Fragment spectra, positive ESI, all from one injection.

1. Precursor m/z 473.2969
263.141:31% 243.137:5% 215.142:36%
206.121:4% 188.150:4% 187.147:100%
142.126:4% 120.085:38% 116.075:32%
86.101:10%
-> C22H41N4O7+; most likely C22H40N4O7 as [M+H]+. No structure assigned. This scan alone may not settle the call. Eluted at 3.6 min.
Peaks: 187.147 = C9H19N2O2+; 215.142 = C10H19N2O3+; 243.137 = C11H19N2O4+

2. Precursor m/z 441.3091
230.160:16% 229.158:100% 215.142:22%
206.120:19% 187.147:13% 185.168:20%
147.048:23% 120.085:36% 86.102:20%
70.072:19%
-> C22H41N4O5+; most likely C22H40N4O5 as [M+H]+. No structure assigned. This scan alone may not settle the call. Eluted at 3.7 min.
Peaks: 187.147 = C9H19N2O2+; 206.120 = C12H16NO2+; 215.142 = C10H19N2O3+; 229.158 = C11H21N2O3+

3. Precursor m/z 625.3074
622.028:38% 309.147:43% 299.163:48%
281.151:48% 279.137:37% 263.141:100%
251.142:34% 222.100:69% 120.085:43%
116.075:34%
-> C29H45N4O11+; most likely C29H44N4O11 as [M+H]+. No structure assigned. This scan alone may not settle the call. Eluted at 3.7 min.
Peaks: 222.100 = C8H16NO6+; 251.142 = C13H19N2O3+; 263.141 = C14H19N2O3+; 279.137 = C14H19N2O4+; 281.151 = C14H21N2O4+; 299.163 = C14H23N2O5+; 309.147 = C15H21N2O5+
Structure candidates for C29H44N4O11 [M+H]+, most likely first: CC(C)CC(NC(=O)C(CO)NCC(=O)C(O)C(O)C(O)CO)C(=O)NC(Cc1ccccc1)C(=O)N1CCCC1C(=O)O (in silico) 0.06; CCC(C)C(NC(=O)C(CO)NCC(=O)C(O)C(O)C(O)CO)C(=O)NC(Cc1ccccc1)C(=O)N1CCCC1C(=O)O (in silico) 0.05; something else 0.89

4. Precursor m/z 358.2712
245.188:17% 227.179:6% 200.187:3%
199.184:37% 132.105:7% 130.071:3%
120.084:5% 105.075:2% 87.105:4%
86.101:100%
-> Tentative composition C18H36N3O4+. Much of the strong signal is not assigned to this ion. Eluted at 3.7 min.

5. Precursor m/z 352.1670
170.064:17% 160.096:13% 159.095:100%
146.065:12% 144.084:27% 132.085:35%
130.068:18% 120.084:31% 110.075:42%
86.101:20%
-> Ion formula C20H22N3O3+; adduct and structure open. Much of the strong signal is not assigned to this ion. Eluted at 3.7 min.

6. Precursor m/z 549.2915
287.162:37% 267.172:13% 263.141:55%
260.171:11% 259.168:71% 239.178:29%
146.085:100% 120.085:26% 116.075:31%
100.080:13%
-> Tentative composition C27H41N4O8+. Eluted at 3.7 min.
Peaks: 239.178 = C13H23N2O2+; 259.168 = C12H23N2O4+; 263.141 = C14H19N2O3+; 267.172 = C14H23N2O3+; 287.162 = C13H23N2O5+

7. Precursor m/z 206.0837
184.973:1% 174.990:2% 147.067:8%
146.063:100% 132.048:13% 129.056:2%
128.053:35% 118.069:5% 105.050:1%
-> Tentative composition C11H12NO3+. Much of the strong signal is not assigned to this ion. Eluted at 3.7 min.

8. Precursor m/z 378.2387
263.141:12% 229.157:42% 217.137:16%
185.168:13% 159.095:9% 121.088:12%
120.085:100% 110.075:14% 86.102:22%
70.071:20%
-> Tentative composition C20H32N3O4+. Much of the strong signal is not assigned to this ion. Eluted at 3.8 min.

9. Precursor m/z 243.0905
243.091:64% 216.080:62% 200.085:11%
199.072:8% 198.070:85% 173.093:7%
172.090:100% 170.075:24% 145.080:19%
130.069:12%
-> Ion formula C12H11N4O2+; adduct and structure open. Likely class: Pteridines and derivatives. This scan alone may not settle the call. Eluted at 3.8 min.
Peaks: 198.070 = C11H8N3O+ loss of CH3NO; 200.085 = C11H10N3O+ loss of HNCO; 216.080 = C11H10N3O2+ loss of HCN; 243.091 = C12H11N4O2+ precursor

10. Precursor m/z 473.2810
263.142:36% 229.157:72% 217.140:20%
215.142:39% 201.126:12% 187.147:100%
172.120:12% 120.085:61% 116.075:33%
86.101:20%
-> C22H41N4O5S+; most likely C22H40N4O5S as [M+H]+. No structure assigned. This scan alone may not settle the call. Eluted at 3.8 min.
Peaks: 120.085 = C5H14NS+; 187.147 = C9H19N2O2+; 201.126 = C9H17N2O3+; 215.142 = C10H19N2O3+; 217.140 = C10H21N2OS+; 229.157 = C11H21N2O3+; 263.142 = C14H19N2O3+

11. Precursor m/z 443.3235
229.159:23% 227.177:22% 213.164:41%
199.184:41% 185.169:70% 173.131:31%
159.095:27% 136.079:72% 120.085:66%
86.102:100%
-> Tentative composition C22H43N4O5+. Much of the strong signal is not assigned to this ion. Eluted at 3.8 min.

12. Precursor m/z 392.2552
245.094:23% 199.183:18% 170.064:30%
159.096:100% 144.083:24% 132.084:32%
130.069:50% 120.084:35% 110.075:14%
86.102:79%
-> C21H34N3O4+; most likely C21H33N3O4 as [M+H]+. No structure assigned. Much of the strong signal is not assigned to this ion. Eluted at 3.8 min.

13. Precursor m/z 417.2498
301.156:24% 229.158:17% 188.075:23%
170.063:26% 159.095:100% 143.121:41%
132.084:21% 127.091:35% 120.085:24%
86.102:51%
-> Ion formula C22H33N4O4+; adduct and structure open. Much of the strong signal is not assigned to this ion. Eluted at 3.8 min.

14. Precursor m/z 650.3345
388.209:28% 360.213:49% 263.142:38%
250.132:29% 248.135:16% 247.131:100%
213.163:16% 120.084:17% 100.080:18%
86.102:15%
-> C31H48N5O10+; most likely C31H47N5O10 as [M+H]+. No structure assigned. Likely class: Carboxylic acids and derivatives. Eluted at 3.8 min.
Peaks: 213.163 = C11H21N2O2+; 247.131 = C10H19N2O5+; 263.142 = C14H19N2O3+

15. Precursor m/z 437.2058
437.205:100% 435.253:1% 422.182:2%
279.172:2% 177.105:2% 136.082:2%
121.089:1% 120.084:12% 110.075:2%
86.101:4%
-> Ion formula C23H30N2NaO5+; adduct and structure open. Another ion of the same compound would help confirm this. Eluted at 3.9 min.

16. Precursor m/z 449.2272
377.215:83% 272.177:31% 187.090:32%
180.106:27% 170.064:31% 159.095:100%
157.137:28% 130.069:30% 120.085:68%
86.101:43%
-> C22H33N4O4S+; most likely C22H32N4O4S as [M+H]+. No structure assigned. This scan alone may not settle the call. Eluted at 3.9 min.
Peaks: 120.085 = C5H14NS+; 130.069 = C6H12NS+; 159.095 = C7H15N2S+; 170.064 = C8H12NOS+; 180.106 = C7H18NO2S+; 187.090 = C11H11N2O+; 272.177 = C16H22N3O+
Structure candidates for C22H32N4O4S [M+H]+, most likely first: CSCCC(NC(=O)C(CC(C)C)NC(=O)C(N)Cc1c[nH]c2ccccc12)C(=O)O 0.09; CCC(C)C(NC(=O)C(N)Cc1c[nH]c2ccccc12)C(=O)NC(CCSC)C(=O)O 0.09; something else 0.82

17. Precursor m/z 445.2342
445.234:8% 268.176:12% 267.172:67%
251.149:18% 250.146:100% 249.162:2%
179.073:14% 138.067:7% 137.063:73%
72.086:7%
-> Tentatively JBIR-94, COc1cc(CCC(=O)NCCCCNC(=O)CCc2ccc(O)c(OC)c2)ccc1O (C24H32N2O6, [M+H]+). Likely class: Phenols. Eluted at 3.9 min.
Peaks: 179.073 = C10H11O3+; 250.146 = C14H20NO3+; 267.172 = C14H23N2O3+; 445.234 = C24H33N2O6+ precursor
Structure candidates for C24H32N2O6 [M+H]+, most likely first: JBIR-94, COc1cc(CCC(=O)NCCCCNC(=O)CCc2ccc(O)c(OC)c2)ccc1O 0.69; something else 0.31

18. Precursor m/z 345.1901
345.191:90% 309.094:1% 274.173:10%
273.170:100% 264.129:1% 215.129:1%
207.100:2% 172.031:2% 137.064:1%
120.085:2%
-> Tentative composition C21H29O2S+. This scan alone may not settle the call. Eluted at 4.0 min.
Peaks: 273.170 = C18H25S+ loss of C3H4O2; 345.191 = C21H29O2S+ precursor
Structure candidates for C21H28O2S [M+H]+, most likely first: CC(=O)C1CCC2C3CC4SCC5(CCC(=O)C=C45)C3CCC12C 0.25; CC(=O)C1CCC2C3CC4=C5CC(=O)CCC5(CS4)C3CCC12C 0.05; something else 0.70

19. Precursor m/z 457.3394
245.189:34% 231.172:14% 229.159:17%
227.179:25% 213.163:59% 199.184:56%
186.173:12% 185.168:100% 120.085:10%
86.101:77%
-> C23H45N4O5+; most likely C23H44N4O5 as [M+H]+. No structure assigned. Eluted at 4.0 min.
Peaks: 199.184 = C11H23N2O+; 213.163 = C11H21N2O2+; 231.172 = C11H23N2O3+; 245.189 = C12H25N2O3+

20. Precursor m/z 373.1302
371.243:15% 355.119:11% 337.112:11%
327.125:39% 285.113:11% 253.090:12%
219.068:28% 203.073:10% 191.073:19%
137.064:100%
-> Tentative composition C20H21O7+. This scan alone may not settle the call. Eluted at 4.0 min.
Peaks: 191.073 = C11H11O3+; 203.073 = C12H11O3+; 219.068 = C12H11O4+; 253.090 = C16H13O3+; 285.113 = C17H17O4+ loss of C3H4O3; 327.125 = C19H19O5+ loss of CH2O2; 337.112 = C20H17O5+ loss of 2 H2O; 355.119 = C20H19O6+ loss of H2O

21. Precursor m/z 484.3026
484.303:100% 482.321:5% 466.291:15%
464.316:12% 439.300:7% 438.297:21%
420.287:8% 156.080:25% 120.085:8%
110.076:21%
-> Mass differences fit H2O to 466.291, CH2O2 to 438.297, CH2O2 + H2O to 420.287. Eluted at 4.0 min.

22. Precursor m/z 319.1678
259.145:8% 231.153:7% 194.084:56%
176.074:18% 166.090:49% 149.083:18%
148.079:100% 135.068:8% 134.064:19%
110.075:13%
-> Ion formula C17H23N2O4+; adduct and structure open. This scan alone may not settle the call. Much of the strong signal is not assigned to this ion. Eluted at 4.1 min.

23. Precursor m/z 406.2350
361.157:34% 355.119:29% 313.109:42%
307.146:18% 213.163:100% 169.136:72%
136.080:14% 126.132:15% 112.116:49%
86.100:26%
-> Tentative composition C21H32N3O5+. This scan alone may not settle the call. Much of the strong signal is not assigned to this ion. Eluted at 4.1 min.

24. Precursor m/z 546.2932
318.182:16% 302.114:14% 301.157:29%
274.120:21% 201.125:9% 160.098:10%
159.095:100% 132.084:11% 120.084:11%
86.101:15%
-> C27H40N5O7+; most likely C27H39N5O7 as [M+H]+. No structure assigned. Eluted at 4.1 min.

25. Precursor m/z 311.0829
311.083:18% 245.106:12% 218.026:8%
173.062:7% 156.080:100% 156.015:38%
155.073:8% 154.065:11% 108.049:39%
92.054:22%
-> [M+H]+ of C12H14N4O4S, probably Sulfadimethoxine, COc1cc(NS(=O)(=O)c2ccc(N)cc2)nc(OC)n1. Likely class: Benzene and substituted derivatives. Eluted at 4.1 min.
Peaks: 92.054 = C3H10NS+; 108.049 = C3H10NOS+; 155.073 = C8H11O3+; 218.026 = C6H8N3O4S+ (*S(=O)(=O)Nc1cc(OC)nc(OC)n1); 245.106 = C12H13N4O2+ loss of H2O2S; 311.083 = C12H15N4O4S+ precursor
Structure candidates for C12H14N4O4S [M+H]+, most likely first: Sulfadimethoxine, COc1cc(NS(=O)(=O)c2ccc(N)cc2)nc(OC)n1 0.79; sulphamoprine, COc1cc(OC)nc(NS(=O)(=O)c2ccc(N)cc2)n1 0.09; Sulfadoxine, COc1ncnc(NS(=O)(=O)c2ccc(N)cc2)c1OC 0.05; something else 0.07

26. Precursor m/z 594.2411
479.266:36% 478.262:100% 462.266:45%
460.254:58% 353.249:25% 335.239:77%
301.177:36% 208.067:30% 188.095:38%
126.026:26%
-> C26H44NO10S2+; most likely C26H43NO10S2 as [M+H]+. No structure assigned. Likely class: Steroids and steroid derivatives. Eluted at 4.1 min.
Peaks: 188.095 = C8H14NO4+; 208.067 = C7H14NO4S+; 335.239 = C24H31O+; 353.249 = C24H33O2+
Structure candidates for C26H43NO10S2 [M+H]+, most likely first: CC(CCC(=O)NCCS(=O)(=O)O)C1CCC2C3C(=O)CC4CC(OS(=O)(=O)O)CCC4(C)C3CC(O)C12C (in silico) 0.04; CC(CCC(=O)NCCS(=O)(=O)O)C1CCC2C3C(OS(=O)(=O)O)CC4CC(=O)CCC4(C)C3CC(O)C12C (in silico) 0.03; CC(CCC(=O)NCCS(=O)(=O)O)C1CCC2C3C(O)CC4CC(=O)CCC4(C)C3CC(OS(=O)(=O)O)C12C (in silico) 0.03; something else 0.90

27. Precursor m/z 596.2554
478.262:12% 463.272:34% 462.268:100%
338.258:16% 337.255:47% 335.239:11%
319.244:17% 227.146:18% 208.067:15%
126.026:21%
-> [M+H]+ of C26H45NO10S2; a weak lead is 3-Sulfocholyltaurine, CC(CCC(=O)NCCS(=O)(=O)O)C1CCC2C3C(O)CC4CC(OS(=O)(=O)O)CCC4(C)C3CC(O)C12C or something close to it. Likely class: Steroids and steroid derivatives. Eluted at 4.2 min.
Peaks: 208.067 = C7H14NO4S+; 227.146 = C16H19O+; 319.244 = C24H31+; 335.239 = C24H31O+; 337.255 = C24H33O+
Structure candidates for C26H45NO10S2 [M+H]+, most likely first: 3-Sulfocholyltaurine, CC(CCC(=O)NCCS(=O)(=O)O)C1CCC2C3C(O)CC4CC(OS(=O)(=O)O)CCC4(C)C3CC(O)C12C 0.40; CC(CCC(=O)NCCS(=O)(=O)O)C1CCC2C3C(OS(=O)(=O)O)CC4CC(O)CCC4(C)C3CC(O)C12C 0.13; CC(CCC(=O)NCCS(=O)(=O)O)C1CCC2C3C(OS(=O)(=O)O)C(O)C4CC(O)CCC4(C)C3CCC12C 0.06; something else 0.41

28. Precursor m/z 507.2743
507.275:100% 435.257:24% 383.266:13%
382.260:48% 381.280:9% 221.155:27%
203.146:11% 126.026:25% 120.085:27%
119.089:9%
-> Tentative composition C23H43N2O8S+. Eluted at 4.2 min.
Peaks: 119.089 = C6H15S+; 120.085 = C5H14NS+; 203.146 = C14H19O+; 221.155 = C14H21O2+; 382.260 = C21H36NO5+; 435.257 = C20H39N2O6S+ loss of C3H4O2; 507.275 = C23H43N2O8S+ precursor

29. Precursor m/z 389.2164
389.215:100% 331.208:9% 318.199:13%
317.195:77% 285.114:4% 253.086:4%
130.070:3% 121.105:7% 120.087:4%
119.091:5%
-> Tentative composition C17H34NaO8+. This scan alone may not settle the call. Eluted at 4.2 min.
Peaks: 317.195 = C14H30NaO6+ loss of C3H4O2; 389.215 = C17H34NaO8+ precursor
Structure candidates for C17H34O8 [M+Na]+, most likely first: CCCCOCCOCCOCCOCCOCCOCCC(=O)O 0.27; something else 0.73

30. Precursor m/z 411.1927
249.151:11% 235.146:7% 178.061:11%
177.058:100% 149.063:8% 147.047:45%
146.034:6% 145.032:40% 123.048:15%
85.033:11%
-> Ion formula C23H27N2O5+; adduct and structure open. This scan alone may not settle the call. Eluted at 4.3 min.

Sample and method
Species: Mus musculus
Mass spectrometer: impact
Study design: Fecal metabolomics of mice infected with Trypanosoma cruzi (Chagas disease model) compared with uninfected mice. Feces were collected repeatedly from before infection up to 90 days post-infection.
Extract: 50% methanol
Method: LC-MS C18 positive ESI, maXis Impact
Infection phase: post
Latitude and longitude as deposited: 32.84 N, 117.26 W
Health: healthy
Treatment: uninfected control
Time: day 64 post-infection
Material: feces
Accession: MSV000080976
